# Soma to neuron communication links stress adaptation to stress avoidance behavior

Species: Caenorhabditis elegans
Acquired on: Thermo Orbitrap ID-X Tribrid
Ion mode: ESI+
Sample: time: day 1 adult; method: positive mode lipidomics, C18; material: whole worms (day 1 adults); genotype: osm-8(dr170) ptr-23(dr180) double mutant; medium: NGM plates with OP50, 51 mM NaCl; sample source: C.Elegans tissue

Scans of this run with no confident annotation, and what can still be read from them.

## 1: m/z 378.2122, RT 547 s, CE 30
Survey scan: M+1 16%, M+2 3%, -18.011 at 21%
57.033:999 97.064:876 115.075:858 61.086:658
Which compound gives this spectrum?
C17H32NO8+; most likely C17H28O8 as [M+NH4]+. No structure assigned. This scan alone may not settle the call.
Peaks: 57.033 = C3H5O+ | 97.064 = C6H9O+ | 115.075 = C6H11O2+
Candidates for C17H28O8 [M+NH4]+, with the chance of each: C(OCC(COCC1CO1)(COCC1CO1)COCC1CO1)C1CO1 (0.34) | CCC(=O)OCC(COC(=O)CC)(COC(=O)CC)COC(=O)CC (0.05) | none of these (0.61)

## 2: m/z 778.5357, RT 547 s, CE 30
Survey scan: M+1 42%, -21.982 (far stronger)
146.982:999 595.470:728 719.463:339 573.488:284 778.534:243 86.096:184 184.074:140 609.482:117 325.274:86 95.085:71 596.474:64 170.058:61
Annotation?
C42H78NNaO8P+; most likely C42H78NO8P as [M+Na]+. No structure assigned. Class: Glycerophospholipids. This scan alone may not settle the call.
Peaks: 86.096 = C5H12N+ | 95.085 = C7H11+ | 146.982 = C2H5NaO4P+ | 573.488 = C37H65O4+ | 778.534 = precursor

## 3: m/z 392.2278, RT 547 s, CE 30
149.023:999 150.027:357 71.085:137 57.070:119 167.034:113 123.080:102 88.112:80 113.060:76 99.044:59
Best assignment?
Tentative composition C18H34NO8+. This spectrum alone may not be enough to confirm it. The spectrum may be mixed.
Peaks: 57.070 = C4H9+ | 71.085 = C5H11+ | 99.044 = C5H7O2+ | 113.060 = C6H9O2+ | 123.080 = C8H11O+ | 149.023 = C8H5O3+ | 167.034 = C8H7O4+

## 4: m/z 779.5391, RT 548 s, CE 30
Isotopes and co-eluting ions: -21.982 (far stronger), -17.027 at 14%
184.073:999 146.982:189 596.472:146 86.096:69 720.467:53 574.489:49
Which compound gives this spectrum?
Composition C42H78NNaO8P+; not identified further. What was isolated is the M+1 isotope of that ion.

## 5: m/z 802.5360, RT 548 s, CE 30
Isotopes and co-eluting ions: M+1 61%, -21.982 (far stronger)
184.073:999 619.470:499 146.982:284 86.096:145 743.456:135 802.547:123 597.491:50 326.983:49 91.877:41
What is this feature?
Tentative composition C44H78NNaO8P+.
Peaks: 86.096 = C5H12N+ | 146.982 = C2H5NaO4P+

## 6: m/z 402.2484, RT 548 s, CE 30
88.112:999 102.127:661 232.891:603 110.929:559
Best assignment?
Tentative composition C20H36NO7+. This scan alone may not settle the call. The spectrum may be mixed.
Peaks: 88.112 = C5H14N+ | 102.127 = C6H16N+

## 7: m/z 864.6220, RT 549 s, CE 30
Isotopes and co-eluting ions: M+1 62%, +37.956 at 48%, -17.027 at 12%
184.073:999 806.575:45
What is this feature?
Tentative composition C48H87N3O8P+. Another ion of the same compound would help confirm this.
Peaks: 184.073 = C5H15NO4P+

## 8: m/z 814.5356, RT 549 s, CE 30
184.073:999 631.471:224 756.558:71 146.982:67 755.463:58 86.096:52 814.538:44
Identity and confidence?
Tentative composition C45H78NNaO8P+. The spectrum may be mixed.
Peaks: 86.096 = C5H12N+ | 146.982 = C2H5NaO4P+ | 631.471 = C42H63O4+ | 755.463 = C42H69NaO8P+ | 814.538 = precursor

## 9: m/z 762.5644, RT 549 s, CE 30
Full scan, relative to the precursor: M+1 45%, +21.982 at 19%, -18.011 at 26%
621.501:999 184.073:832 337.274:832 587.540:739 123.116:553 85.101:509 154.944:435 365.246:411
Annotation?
Tentatively the lipid PS O-35:1 (C41H80NO9P, [M+H]+).
Peaks: 85.101 = C6H13+ | 123.116 = C9H15+ | 184.073 = C5H15NO4P+ | 337.274 = C21H37O3+ | 365.246 = C25H33O2+ | 587.540 = C39H71O3+ | 621.501 = C38H70O4P+

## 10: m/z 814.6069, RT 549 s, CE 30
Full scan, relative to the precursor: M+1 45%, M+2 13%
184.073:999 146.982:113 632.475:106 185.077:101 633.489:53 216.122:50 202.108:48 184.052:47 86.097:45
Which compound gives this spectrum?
Tentative composition C44H85N3O8P+. Another ion of the same compound would help confirm this.
Peaks: 86.097 = C5H12N+ | 184.073 = C5H15NO4P+ | 216.122 = C10H18NO4+ | 632.475 = C33H67N3O6P+

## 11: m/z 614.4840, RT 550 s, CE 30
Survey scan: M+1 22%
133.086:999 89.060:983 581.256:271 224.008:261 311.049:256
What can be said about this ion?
C31H68NO10+; most likely C31H64O10 as [M+NH4]+. No structure assigned.
Peaks: 89.060 = C4H9O2+ | 133.086 = C6H13O3+
Candidates for C31H64O10 [M+NH4]+, with the chance of each: CCCCCCCCCCCCCOCCOCCOCCOCCOCCOCCOCCOCCOCCO (0.18) | none of these (0.82)

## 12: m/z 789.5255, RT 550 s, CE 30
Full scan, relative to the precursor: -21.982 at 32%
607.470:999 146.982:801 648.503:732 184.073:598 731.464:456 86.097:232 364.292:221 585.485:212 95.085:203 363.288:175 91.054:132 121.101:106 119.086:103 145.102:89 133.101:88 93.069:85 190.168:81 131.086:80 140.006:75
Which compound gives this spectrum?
Tentative composition C45H75NO8P+. What was isolated is the M+1 isotope of that ion.

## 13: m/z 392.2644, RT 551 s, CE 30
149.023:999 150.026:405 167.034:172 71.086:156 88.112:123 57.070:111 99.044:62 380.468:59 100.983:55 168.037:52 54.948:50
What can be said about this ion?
Tentative composition C19H38NO7+. Another ion of the same compound would help confirm this. The spectrum may be mixed.
Peaks: 57.070 = C4H9+ | 71.086 = C5H11+ | 88.112 = C5H14N+ | 99.044 = C5H7O2+ | 149.023 = C8H5O3+ | 167.034 = C8H7O4+

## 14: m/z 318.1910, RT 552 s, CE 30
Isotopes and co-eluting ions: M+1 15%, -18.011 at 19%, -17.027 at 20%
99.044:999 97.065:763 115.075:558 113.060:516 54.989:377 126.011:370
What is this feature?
Tentative composition C15H28NO6+.
Peaks: 97.065 = C6H9O+ | 99.044 = C5H7O2+ | 113.060 = C6H9O2+ | 115.075 = C6H11O2+

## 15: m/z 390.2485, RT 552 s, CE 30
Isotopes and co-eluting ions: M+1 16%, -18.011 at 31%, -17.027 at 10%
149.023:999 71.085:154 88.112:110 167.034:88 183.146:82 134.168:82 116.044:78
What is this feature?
Low-mass fragments fit 88.112 C5H14N+, 71.085 C5H11+.

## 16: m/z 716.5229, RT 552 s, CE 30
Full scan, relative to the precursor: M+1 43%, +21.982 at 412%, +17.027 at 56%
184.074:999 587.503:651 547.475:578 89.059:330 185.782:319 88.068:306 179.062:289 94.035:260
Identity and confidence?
Tentative composition C39H75NO8P+.
Peaks: 184.074 = C5H15NO4P+ | 547.475 = C38H61NO+• | 587.503 = C38H67O4+

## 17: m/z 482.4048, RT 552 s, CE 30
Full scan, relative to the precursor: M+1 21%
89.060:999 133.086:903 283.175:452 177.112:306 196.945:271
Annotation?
[M+NH4]+ of C25H52O7; a weak lead is CCCCCCCCCCCCCOCCOCCOCCOCCOCCOCCO or something close to it. Class: Organooxygen compounds.
Peaks: 283.175 = C12H27O7+
Candidates for C25H52O7 [M+NH4]+, with the chance of each: CCCCCCCCCCCCCOCCOCCOCCOCCOCCOCCO (0.45) | none of these (0.55)

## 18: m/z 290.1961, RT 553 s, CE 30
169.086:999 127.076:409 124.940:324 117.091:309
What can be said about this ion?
Tentative composition C14H28NO5+. This scan alone may not settle the call. Much of the strong signal is not assigned to this ion. The spectrum may be mixed.

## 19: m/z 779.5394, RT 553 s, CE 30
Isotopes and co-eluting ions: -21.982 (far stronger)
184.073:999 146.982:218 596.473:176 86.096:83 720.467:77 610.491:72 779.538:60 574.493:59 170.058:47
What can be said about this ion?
Composition C42H78NNaO8P+; not identified further. What was isolated is the M+1 isotope of that ion.
